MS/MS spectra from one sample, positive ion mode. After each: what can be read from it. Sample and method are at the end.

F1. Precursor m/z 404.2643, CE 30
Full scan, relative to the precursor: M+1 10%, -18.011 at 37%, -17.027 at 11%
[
#1 71.925	377
#2 88.112	999 [C5H14N+]
#3 97.065	511 [C6H9O+]
#4 99.044	565 [C5H7O2+]
#5 106.954	407
#6 169.085	371 [C9H13O3+]
#7 262.061	410
]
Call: Best ion formula, uncertain: C20H38NO7+. This scan alone may not settle the call. Estimated probability 0.71. RT = 1.8 min

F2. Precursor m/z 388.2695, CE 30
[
#1 69.216	174
#2 88.112	595 [C5H14N+]
#3 91.338	150
#4 109.101	185 [C8H13+]
#5 117.197	153
#6 184.169	999 [C11H22NO+]
#7 216.365	144
#8 240.491	159
#9 358.479	143
]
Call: Best ion formula, uncertain: C20H38NO6+. Estimated probability 0.64. The spectrum may be mixed. RT = 1.8 min

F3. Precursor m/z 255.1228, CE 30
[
#1 83.085	471 [C6H11+]
#2 95.086	617 [C7H11+]
#3 109.101	999 [C8H13+]
#4 111.044	605 [C6H7O2+]
#5 121.102	616 [C9H13+]
#6 123.081	511
#7 123.117	514 [C9H15+]
#8 139.113	550
#9 195.139	715
#10 237.185	781
]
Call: Best ion formula, uncertain: C13H19O5+. This scan alone may not settle the call. Estimated probability 0.83. The spectrum may be mixed. RT = 1.8 min

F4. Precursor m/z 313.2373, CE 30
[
#1 59.929	108
#2 91.054	999 [C7H7+]
#3 109.101	119 [C8H13+]
#4 137.132	127 [C10H17+]
#5 149.023	471
#6 181.084	224
#7 195.951	126
#8 198.226	109
]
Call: C18H33O4+; most likely C18H32O4 as [M+H]+. No structure assigned. This scan alone may not settle the call. Estimated probability 0.77. The spectrum may be mixed. RT = 1.8 min

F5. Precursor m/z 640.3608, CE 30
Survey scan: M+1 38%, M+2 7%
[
#1 86.096	32
#2 184.073	999 [C5H15NO4P+]
]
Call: Best ion formula, uncertain: C33H55NO9P+. RT = 1.8 min

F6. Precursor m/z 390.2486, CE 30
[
#1 88.112	999 [C5H14N+]
#2 98.933	566
#3 99.044	644 [C5H7O2+]
#4 123.080	715 [C8H11O+]
#5 127.075	713 [C7H11O2+]
#6 143.107	599 [C8H15O2+]
#7 184.115	570
#8 260.079	519
#9 277.697	604
]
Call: Best ion formula, uncertain: C19H36NO7+. This scan alone may not settle the call. Estimated probability 0.74. The spectrum may be mixed. RT = 1.8 min

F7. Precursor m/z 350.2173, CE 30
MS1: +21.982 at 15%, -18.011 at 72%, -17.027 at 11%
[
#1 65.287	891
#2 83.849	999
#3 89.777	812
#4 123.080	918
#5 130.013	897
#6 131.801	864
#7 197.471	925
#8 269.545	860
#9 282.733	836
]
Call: Composition C16H32NO7+; not identified further. This scan alone may not settle the call. Some main peaks are unassigned, so the spectrum may be mixed. RT = 1.8 min

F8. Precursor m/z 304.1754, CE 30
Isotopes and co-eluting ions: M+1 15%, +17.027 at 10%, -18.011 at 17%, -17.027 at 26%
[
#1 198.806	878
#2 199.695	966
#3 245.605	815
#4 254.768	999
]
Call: Best ion formula, uncertain: C14H26NO6+. This scan alone may not settle the call. Some main peaks are unassigned, so the spectrum may be mixed. RT = 1.9 min

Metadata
Source: Caenorhabditis elegans
MS platform: Thermo Orbitrap ID-X Tribrid
Genotype: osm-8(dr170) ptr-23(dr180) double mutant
Material: whole worms (day 1 adults)
Medium: NGM plates with OP50, 51 mM NaCl
Method: positive mode lipidomics, C18
Time: day 1 adult
This injection: sample source: C.Elegans tissue
Data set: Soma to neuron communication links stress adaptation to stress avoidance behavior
